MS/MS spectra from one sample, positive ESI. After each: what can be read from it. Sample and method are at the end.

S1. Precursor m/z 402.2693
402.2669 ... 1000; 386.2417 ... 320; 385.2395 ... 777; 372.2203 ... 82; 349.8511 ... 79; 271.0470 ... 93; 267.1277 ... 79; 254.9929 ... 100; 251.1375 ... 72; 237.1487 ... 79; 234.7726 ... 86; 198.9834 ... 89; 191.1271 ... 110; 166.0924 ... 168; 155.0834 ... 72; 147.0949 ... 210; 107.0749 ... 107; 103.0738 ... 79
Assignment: Composition C17H40NO9+; not identified further. A better scan would help confirm this. Eluted at 3.7 min.

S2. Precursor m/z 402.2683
402.2681 ... 723 (precursor); 386.2430 ... 78; 385.2406 ... 1000 (C17H37O9+ loss of NH3); 372.2067 ... 51; 366.0600 ... 66; 339.1556 ... 47; 240.8931 ... 51; 235.1507 ... 111; 221.1388 ... 70; 207.9507 ... 51; 204.9754 ... 51; 179.0288 ... 57; 147.0965 ... 99; 143.0065 ... 66; 133.0859 ... 62 (C6H13O3+); 103.0737 ... 109 (C5H11O2+); 90.0591 ... 109; 89.0568 ... 214
Assignment: Ion formula probably C17H40NO9+. Eluted at 3.7 min.
Possible structures for C17H36O9 [M+NH4]+ (probability): COCCOCCOCCOCCOCCOCCOCCOCCO 0.38 | something else 0.62

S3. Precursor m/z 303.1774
289.1634 ... 20; 272.1546 ... 56; 271.1489 ... 279 (C10H19N6O3+ loss of CH4O); 255.1608 ... 13; 241.1411 ... 27; 239.7552 ... 11; 211.1363 ... 11; 197.1047 ... 10; 196.0993 ... 57; 195.0978 ... 1000; 176.9409 ... 15; 176.0246 ... 11; 167.1045 ... 20; 167.0512 ... 15; 166.0896 ... 53; 165.0874 ... 723 (C6H9N6+); 124.0825 ... 12; 121.0426 ... 13
Assignment: Composition C11H23N6O4+; not identified further. Eluted at 3.7 min.

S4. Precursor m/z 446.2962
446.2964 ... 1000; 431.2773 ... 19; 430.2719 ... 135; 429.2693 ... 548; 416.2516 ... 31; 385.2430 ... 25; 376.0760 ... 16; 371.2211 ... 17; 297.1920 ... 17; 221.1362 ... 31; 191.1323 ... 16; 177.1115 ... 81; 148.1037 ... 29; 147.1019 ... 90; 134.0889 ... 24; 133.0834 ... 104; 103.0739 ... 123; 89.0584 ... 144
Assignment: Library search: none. No formula scored well. Small ions: 89.0584 C4H9O2+. Eluted at 3.9 min.

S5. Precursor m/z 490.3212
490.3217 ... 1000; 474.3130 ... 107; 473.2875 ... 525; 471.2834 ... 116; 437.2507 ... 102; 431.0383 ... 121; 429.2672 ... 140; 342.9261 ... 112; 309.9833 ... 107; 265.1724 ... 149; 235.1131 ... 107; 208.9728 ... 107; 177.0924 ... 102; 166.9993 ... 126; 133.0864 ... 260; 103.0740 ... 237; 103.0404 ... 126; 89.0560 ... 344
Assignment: Ion formula probably C21H48NO11+. Eluted at 3.8 min.

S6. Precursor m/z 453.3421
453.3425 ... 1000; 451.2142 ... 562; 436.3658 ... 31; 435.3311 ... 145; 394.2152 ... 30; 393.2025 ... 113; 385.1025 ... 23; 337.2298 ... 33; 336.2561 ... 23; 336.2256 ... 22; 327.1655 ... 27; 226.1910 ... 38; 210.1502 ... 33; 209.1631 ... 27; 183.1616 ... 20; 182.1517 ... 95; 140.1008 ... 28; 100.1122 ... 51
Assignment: Ion formula probably C24H45N4O4+. A better scan would help confirm this. Eluted at 3.6 min.

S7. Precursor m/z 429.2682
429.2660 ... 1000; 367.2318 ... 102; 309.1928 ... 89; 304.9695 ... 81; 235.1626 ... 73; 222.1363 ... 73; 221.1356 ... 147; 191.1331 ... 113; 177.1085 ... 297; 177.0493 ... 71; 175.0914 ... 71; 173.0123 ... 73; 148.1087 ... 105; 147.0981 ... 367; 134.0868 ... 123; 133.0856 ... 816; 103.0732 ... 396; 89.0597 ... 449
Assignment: Composition C19H41O10+; not identified further. Possibly formed in the source. Eluted at 3.9 min.

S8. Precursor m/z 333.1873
319.1678 ... 187; 306.1819 ... 129; 306.0848 ... 110; 301.1650 ... 459; 285.2819 ... 124; 271.1534 ... 244; 254.0159 ... 120; 239.1302 ... 134; 235.0104 ... 129; 228.9417 ... 110; 225.1089 ... 1000 (C10H15N3O3+•); 210.0114 ... 187; 209.0859 ... 177 (C5H13N4O5+); 195.0969 ... 153 (C6H15N2O5+); 163.0741 ... 904; 144.9564 ... 144; 133.0825 ... 120; 121.0782 ... 120
Assignment: [M+H]+ of C12H24N6O5; a weak lead is COCNc1nc(N(CO)COC)nc(N(COC)COC)n1 or something close to it. A better scan would help confirm this. Eluted at 3.9 min.
Possible structures for C12H24N6O5 [M+H]+ (probability): COCN(COC)c1nc(NCO)nc(N(COC)COC)n1 0.23 | COCNc1nc(N(CO)COC)nc(N(COC)COC)n1 0.20 | COCN(C)c1nc(N(CO)COC)nc(N(CO)COC)n1 0.08 | something else 0.49

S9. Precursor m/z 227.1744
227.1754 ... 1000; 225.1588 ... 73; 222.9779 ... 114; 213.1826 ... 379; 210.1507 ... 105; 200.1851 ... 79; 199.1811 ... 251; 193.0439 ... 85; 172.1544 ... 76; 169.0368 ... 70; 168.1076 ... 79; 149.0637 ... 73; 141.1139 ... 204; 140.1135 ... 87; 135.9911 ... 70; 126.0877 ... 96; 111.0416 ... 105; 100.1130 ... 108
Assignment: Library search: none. No formula scored well. Small ions: 172.1544 C7H18N5+. Eluted at 3.9 min.

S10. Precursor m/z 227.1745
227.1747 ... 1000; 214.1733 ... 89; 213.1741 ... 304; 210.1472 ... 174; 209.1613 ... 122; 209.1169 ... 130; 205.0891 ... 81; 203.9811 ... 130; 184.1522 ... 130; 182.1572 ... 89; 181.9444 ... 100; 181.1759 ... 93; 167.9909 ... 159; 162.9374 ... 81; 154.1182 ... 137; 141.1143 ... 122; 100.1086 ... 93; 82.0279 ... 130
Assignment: Ion formula probably C12H23N2O2+. Eluted at 3.6 min.

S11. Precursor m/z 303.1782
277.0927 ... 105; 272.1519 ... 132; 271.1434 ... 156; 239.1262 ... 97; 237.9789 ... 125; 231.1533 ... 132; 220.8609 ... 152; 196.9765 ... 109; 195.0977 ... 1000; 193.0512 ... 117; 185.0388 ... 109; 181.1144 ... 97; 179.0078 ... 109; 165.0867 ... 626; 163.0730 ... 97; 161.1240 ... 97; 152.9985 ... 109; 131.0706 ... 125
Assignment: Ion formula probably C11H23N6O4+. A better scan would help confirm this. Eluted at 3.6 min.

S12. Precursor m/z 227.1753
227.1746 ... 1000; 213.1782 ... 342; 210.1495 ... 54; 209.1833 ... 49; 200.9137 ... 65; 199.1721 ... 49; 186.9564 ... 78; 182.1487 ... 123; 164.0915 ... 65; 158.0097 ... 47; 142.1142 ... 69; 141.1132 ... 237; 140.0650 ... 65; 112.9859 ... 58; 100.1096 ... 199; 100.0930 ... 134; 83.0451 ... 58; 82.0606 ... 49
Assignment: Composition C12H23N2O2+; not identified further. A better scan would help confirm this. Eluted at 3.9 min.

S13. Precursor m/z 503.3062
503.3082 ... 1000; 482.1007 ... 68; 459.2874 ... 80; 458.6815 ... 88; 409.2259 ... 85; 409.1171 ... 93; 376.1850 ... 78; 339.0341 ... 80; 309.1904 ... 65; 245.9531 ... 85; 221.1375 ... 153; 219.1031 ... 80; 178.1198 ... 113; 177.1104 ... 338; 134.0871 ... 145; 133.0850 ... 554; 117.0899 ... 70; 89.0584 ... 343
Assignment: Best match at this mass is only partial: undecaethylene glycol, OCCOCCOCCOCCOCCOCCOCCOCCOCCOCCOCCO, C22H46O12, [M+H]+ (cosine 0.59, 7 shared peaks). Candidate ion formulas, none certain: C23H43N4O8+ 0.20. Small ions: 133.0850 C6H13O3+, 117.0899 C6H13O2+, 89.0584 C4H9O2+. Eluted at 3.8 min.

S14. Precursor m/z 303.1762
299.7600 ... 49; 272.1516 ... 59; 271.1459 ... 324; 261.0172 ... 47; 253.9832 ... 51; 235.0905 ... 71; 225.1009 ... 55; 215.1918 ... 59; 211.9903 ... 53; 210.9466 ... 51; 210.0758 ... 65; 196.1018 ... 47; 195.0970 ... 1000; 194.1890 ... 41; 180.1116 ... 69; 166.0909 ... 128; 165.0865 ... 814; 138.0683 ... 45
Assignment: Ion formula probably C11H23N6O4+. A better scan would help confirm this. Eluted at 3.7 min.

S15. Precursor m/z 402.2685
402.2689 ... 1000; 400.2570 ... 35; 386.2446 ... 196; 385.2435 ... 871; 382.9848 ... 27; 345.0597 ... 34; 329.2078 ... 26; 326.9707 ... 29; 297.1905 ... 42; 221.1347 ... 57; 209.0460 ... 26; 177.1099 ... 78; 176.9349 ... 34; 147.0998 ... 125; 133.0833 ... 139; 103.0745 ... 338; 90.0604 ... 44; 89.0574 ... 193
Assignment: Ion formula probably C17H40NO9+. This ion alone may not settle the call. Eluted at 3.8 min.

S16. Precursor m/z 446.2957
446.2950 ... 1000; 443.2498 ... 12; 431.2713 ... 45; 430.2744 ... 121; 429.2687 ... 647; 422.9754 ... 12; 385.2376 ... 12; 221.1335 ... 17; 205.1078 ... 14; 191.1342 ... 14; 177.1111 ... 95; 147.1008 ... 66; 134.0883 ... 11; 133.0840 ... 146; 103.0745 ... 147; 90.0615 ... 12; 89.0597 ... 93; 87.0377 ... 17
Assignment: Composition C19H44NO10+; not identified further. This ion alone may not settle the call. Eluted at 3.9 min.

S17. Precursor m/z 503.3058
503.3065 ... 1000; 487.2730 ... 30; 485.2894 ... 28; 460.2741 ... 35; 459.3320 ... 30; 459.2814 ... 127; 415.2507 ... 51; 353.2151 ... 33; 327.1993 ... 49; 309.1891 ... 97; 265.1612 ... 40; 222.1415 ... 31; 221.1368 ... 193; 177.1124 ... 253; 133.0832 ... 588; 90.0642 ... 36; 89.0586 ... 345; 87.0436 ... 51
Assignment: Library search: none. Candidate ion formulas, none certain: C23H43N4O8+ 0.10. Small ions: 89.0586 C4H9O2+, 87.0436 C4H7O2+. Eluted at 3.9 min.

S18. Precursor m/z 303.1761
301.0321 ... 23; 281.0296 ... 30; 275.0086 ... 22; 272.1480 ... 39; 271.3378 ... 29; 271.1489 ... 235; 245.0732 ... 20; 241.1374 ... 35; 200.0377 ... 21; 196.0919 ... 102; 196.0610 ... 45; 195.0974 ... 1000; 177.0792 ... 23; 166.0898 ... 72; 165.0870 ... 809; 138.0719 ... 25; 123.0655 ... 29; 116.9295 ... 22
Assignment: Ion formula probably C11H23N6O4+. A better scan would help confirm this. Eluted at 3.7 min.

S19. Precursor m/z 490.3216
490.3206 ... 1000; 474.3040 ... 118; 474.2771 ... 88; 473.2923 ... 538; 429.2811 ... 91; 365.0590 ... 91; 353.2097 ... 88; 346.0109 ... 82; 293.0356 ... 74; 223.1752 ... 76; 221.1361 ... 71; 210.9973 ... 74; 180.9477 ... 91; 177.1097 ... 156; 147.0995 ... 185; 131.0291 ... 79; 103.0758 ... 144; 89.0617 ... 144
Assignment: Ion formula probably C21H48NO11+. A better scan would help confirm this. Eluted at 3.9 min.

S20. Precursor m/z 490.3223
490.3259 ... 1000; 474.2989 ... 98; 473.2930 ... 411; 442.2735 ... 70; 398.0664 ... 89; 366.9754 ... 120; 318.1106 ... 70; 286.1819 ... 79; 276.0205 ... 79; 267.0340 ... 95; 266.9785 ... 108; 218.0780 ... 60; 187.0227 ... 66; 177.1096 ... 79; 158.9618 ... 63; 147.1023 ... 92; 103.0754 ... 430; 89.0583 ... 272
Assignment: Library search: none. No formula scored well. Precursor loses NH3 to 473.2930. Eluted at 3.9 min.

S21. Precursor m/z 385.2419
385.2415 ... 883 (precursor); 344.0009 ... 136; 341.2142 ... 234 (C15H33O8+ loss of C2H4O); 326.9801 ... 102; 242.9739 ... 143; 235.1627 ... 109; 221.1285 ... 166; 219.1311 ... 117; 184.0868 ... 98; 182.9970 ... 91; 177.1127 ... 321; 148.1081 ... 109; 147.1000 ... 887 (C7H15O3+); 145.0504 ... 136; 133.0847 ... 706 (C6H13O3+); 132.0723 ... 98; 103.0738 ... 1000 (C5H11O2+); 89.0584 ... 868 (C4H9O2+)
Assignment: Ion C17H37O9+, likely [M+H]+ of C17H36O9; structure open. Eluted at 3.8 min.
Possible structures for C17H36O9 [M+H]+ (probability): COCCOCCOCCOCCOCCOCCOCCOCCO 0.48 | OCCOCCCOCC(COCCOCCO)OCCCOCCO 0.03 | something else 0.49

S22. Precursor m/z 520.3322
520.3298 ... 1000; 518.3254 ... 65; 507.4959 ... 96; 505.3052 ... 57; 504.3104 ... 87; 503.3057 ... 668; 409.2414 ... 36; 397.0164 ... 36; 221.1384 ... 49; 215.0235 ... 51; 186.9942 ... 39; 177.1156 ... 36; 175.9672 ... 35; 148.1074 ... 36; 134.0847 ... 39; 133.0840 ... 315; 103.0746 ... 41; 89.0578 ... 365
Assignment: Ion formula probably C22H50NO12+. Eluted at 3.8 min.

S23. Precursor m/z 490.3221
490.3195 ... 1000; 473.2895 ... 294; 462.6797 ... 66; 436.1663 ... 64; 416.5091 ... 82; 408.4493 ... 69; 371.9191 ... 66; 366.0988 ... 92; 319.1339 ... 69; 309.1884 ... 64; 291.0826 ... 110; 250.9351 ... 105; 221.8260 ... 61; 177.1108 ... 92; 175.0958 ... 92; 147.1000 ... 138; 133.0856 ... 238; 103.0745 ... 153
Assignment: Ion formula probably C21H48NO11+. Eluted at 3.9 min.

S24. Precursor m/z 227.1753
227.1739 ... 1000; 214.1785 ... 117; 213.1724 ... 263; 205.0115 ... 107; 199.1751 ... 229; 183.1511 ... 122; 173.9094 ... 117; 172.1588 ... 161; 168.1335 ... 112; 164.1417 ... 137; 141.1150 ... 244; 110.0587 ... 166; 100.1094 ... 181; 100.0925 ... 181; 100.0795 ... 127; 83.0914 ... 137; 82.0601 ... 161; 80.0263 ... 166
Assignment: Composition C12H23N2O2+; not identified further. A better scan would help confirm this. Eluted at 3.6 min.

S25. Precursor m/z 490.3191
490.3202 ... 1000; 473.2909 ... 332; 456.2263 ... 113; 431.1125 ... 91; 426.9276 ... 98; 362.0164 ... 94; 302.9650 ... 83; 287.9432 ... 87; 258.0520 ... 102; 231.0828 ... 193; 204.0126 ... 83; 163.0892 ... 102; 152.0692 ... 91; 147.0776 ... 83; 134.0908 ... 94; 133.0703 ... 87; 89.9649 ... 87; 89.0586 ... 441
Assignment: Ion formula probably C21H48NO11+. A better scan would help confirm this. Eluted at 3.7 min.

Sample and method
Instrument: maXis
Run type: blank
Method: maXis
Dataset: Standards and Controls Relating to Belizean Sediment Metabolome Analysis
